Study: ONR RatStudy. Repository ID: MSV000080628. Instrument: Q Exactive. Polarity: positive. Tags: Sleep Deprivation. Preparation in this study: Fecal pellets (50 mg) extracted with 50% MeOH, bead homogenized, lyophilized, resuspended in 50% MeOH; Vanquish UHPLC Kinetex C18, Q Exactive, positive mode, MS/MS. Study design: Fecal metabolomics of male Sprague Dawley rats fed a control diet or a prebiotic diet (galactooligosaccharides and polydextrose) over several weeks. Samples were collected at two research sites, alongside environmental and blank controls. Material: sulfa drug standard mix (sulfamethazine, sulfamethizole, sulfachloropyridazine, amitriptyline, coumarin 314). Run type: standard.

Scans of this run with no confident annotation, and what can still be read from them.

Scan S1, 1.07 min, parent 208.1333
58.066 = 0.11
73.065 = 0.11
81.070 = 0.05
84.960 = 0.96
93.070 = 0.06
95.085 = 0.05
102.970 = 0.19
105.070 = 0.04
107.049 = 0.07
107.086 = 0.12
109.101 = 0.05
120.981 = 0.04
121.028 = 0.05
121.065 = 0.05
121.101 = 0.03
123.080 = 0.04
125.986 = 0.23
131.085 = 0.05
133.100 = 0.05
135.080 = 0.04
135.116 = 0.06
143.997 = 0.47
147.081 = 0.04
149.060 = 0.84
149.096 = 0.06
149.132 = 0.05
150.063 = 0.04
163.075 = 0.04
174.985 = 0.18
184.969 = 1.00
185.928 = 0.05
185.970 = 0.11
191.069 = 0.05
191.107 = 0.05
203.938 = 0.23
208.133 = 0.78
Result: Ion formula probably C12H18NO2+. This scan alone may not settle the call. Much of the strong signal is not assigned to this ion.

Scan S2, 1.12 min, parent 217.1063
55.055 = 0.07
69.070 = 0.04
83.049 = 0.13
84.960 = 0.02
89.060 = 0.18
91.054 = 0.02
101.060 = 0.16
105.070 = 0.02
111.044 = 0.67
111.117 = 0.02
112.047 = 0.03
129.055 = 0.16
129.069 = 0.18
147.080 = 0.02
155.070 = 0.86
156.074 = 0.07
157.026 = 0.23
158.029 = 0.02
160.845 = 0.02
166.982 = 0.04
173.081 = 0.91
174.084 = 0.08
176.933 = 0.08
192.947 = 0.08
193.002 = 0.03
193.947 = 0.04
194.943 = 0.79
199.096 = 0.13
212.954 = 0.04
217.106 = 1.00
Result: [M+H]+ of C10H16O5; best candidate, uncertain: Lactone G (AA-DEG), O=C1CCCCC(=O)OCCOCCO1. This scan alone may not settle the call.
Peaks:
- 217.106 C10H17O5+ (precursor)
- 199.096 C10H15O4+ (loss of H2O)
- 173.081 C8H13O4+ (loss of C2H4O)
- 155.070 C8H11O3+ (loss of C2H6O2)
- 129.055 C6H9O3+ (loss of C4H8O2)
- 111.044 C6H7O2+ (loss of C4H10O3)
- 101.060 C5H9O2+ (loss of C5H8O3)
- 89.060 C4H9O2+ (loss of C6H8O3)
- 83.049 C5H7O+ (loss of C5H10O4)
- 69.070 C5H9+ (loss of C5H8O5)
- 55.055 C4H7+ (loss of C6H10O5)
Ranked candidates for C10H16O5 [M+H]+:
- Lactone G (AA-DEG), O=C1CCCCC(=O)OCCOCCO1 (0.67)
- none of these (0.33)

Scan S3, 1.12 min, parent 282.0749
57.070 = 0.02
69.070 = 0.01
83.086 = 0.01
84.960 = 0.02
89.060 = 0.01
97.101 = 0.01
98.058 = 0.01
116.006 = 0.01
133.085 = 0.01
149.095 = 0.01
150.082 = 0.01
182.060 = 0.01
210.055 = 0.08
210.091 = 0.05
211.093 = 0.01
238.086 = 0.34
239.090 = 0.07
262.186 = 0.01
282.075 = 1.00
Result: C16H12NO4+; most likely C16H11NO4 as [M+H]+. No structure assigned.
Peaks:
- 282.075 C16H12NO4+ (precursor)
- 238.086 C15H12NO2+ (loss of CO2)
- 210.091 C14H12NO+ (loss of C2O3)
- 210.055 C13H8NO2+ (loss of C3H4O2)
- 182.060 C12H8NO+ (loss of C4H4O3)

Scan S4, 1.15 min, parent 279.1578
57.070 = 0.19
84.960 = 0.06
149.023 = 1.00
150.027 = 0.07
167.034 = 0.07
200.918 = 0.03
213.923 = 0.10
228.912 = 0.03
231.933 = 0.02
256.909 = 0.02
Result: C16H23O4+; most likely C16H22O4 as [M+H]+. No structure assigned. Likely class: Benzene and substituted derivatives. This scan alone may not settle the call.
Peaks:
- 167.034 C8H7O4+ (loss of C8H16)
- 149.023 C8H5O3+ (loss of C8H18O)
- 57.070 C4H9+
Ranked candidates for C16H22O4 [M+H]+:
- Octyl hydrogen phthalate, CCCCCCCCOC(=O)c1ccccc1C(=O)O (0.18)
- Diisobutyl phthalate, CC(C)COC(=O)c1ccccc1C(=O)OCC(C)C (0.07)
- Dibutyl phthalate, CCCCOC(=O)c1ccccc1C(=O)OCCCC (0.04)
- none of these (0.71)

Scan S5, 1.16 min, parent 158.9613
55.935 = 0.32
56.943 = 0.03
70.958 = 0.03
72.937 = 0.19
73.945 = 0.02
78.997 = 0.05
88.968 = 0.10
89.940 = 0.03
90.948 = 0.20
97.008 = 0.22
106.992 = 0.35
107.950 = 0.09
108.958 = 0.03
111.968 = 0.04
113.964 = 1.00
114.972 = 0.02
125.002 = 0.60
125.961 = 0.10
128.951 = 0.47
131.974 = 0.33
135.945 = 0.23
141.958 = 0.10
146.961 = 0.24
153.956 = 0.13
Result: Reads as inorganic or metal-containing ion.

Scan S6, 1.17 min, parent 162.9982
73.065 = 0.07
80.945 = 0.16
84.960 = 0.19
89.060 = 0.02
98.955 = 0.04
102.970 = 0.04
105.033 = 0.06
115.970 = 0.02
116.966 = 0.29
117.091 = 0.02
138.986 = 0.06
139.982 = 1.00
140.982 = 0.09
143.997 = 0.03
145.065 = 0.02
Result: Reads as inorganic or metal-containing ion.

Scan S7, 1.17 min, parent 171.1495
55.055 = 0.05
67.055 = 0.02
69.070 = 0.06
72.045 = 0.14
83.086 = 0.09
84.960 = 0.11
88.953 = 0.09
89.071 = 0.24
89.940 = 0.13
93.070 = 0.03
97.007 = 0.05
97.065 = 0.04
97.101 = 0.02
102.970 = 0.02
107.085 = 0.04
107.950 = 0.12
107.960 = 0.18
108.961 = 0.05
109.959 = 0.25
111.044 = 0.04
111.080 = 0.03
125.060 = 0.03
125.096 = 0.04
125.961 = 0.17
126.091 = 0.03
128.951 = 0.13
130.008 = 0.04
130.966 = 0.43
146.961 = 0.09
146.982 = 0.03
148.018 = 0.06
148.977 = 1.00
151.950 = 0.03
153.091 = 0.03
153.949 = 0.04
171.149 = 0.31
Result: Ion formula probably C9H19N2O+. Much of the strong signal is not assigned to this ion.

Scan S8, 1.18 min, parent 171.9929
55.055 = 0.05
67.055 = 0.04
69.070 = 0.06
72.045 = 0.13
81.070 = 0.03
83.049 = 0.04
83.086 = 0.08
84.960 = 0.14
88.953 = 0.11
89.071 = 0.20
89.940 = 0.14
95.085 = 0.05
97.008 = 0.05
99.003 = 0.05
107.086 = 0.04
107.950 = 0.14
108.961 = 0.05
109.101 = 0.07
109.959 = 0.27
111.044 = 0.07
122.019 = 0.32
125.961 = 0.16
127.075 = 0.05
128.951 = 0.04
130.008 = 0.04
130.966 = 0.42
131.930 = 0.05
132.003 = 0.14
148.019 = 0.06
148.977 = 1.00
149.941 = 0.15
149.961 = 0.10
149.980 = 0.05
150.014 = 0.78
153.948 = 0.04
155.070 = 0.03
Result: Reads as inorganic or metal-containing ion. This scan alone may not settle the call.

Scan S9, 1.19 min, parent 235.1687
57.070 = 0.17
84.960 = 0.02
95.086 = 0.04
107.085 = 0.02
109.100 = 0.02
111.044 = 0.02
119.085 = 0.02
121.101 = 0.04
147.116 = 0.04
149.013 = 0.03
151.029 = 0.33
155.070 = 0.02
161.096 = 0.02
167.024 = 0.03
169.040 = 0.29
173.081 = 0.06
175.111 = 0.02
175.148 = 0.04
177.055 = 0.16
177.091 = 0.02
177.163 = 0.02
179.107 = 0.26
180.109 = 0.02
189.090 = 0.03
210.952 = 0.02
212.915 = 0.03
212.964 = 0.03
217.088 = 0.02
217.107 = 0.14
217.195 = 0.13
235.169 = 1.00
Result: C15H23O2+; most likely C15H22O2 as [M+H]+. No structure assigned.

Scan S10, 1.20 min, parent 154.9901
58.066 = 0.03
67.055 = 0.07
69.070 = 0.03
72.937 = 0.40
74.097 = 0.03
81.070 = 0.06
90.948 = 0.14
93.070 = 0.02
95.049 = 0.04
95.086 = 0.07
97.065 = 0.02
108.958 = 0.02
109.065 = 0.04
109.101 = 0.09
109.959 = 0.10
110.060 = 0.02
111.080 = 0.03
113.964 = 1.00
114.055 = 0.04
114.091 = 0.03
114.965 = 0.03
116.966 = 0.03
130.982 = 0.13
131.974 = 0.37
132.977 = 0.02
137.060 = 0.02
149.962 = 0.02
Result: Reads as iron adduct ion (FeC4H7N2O+).

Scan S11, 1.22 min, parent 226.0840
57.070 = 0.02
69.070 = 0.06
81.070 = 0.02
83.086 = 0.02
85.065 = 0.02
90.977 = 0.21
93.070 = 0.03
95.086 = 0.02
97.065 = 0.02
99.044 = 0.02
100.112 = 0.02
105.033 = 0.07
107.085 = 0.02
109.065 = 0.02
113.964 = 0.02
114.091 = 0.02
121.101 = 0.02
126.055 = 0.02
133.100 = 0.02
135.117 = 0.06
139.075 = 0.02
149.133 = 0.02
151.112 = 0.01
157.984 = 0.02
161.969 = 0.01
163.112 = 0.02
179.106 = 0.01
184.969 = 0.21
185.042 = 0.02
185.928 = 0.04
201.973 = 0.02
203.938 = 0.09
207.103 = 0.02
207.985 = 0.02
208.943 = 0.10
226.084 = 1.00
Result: Ion formula probably C12H13NNaO2+. Another ion of the same compound would help confirm this.

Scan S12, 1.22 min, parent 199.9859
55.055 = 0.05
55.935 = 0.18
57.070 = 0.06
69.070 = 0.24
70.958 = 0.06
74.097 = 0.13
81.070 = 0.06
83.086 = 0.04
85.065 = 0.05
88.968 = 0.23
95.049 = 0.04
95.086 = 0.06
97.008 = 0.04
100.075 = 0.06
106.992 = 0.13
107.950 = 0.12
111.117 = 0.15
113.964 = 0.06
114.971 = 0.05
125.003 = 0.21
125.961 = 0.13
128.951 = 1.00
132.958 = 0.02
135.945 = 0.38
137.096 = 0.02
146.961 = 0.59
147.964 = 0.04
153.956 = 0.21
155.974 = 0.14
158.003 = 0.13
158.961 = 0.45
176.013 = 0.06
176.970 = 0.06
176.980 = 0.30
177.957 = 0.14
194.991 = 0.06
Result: Reads as inorganic or metal-containing ion.

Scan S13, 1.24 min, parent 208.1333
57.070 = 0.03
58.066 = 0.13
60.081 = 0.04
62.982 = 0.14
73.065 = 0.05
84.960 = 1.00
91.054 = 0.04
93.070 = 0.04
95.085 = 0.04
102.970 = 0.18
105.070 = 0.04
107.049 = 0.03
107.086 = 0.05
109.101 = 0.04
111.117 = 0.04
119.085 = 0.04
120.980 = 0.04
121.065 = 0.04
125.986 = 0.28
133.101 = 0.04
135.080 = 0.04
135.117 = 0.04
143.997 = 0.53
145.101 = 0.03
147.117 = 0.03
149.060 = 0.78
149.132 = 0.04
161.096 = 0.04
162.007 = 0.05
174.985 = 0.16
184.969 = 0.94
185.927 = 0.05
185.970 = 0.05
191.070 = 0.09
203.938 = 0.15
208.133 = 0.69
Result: Ion formula probably C12H18NO2+. This scan alone may not settle the call. Much of the strong signal is not assigned to this ion.

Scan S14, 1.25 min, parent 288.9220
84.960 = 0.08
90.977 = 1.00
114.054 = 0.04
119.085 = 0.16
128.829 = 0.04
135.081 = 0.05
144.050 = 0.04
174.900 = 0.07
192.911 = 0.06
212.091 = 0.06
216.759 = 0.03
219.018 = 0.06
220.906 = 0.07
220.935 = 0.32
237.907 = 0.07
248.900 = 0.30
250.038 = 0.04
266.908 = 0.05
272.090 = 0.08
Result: Reads as inorganic or metal-containing ion.

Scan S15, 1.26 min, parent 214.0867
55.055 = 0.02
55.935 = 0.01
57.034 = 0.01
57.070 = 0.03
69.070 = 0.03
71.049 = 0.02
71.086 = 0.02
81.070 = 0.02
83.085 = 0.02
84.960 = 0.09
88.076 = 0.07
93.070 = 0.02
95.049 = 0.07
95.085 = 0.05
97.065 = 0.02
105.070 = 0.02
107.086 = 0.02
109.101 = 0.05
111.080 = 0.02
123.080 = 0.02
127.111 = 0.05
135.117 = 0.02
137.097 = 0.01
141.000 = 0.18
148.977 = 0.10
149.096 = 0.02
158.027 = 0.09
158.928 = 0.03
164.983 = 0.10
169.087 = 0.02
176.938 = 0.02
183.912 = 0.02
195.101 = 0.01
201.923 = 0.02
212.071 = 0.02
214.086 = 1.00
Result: Low-mass fragments fit 137.097 C9H13O+, 135.117 C10H15+, 105.070 C8H9+, 93.070 C7H9+, 88.076 C4H10NO+, 81.070 C6H9+, 57.070 C4H9+, 55.055 C4H7+.

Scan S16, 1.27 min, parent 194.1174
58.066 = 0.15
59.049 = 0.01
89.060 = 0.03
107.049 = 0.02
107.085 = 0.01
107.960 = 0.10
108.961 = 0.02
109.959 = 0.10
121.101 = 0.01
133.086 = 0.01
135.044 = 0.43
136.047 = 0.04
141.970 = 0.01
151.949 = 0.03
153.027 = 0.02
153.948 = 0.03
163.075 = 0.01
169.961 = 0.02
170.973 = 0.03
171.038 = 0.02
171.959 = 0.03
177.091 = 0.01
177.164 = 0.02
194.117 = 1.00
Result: C11H16NO2+; most likely C11H15NO2 as [M+H]+. No structure assigned. Likely class: Benzene and substituted derivatives.
Peaks:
- 194.117 C11H16NO2+ (precursor)
- 135.044 C8H7O2+ (loss of C3H9N)
- 107.049 C7H7O+ (loss of C4H9NO)
- 58.066 C3H8N+ (loss of C8H8O2)
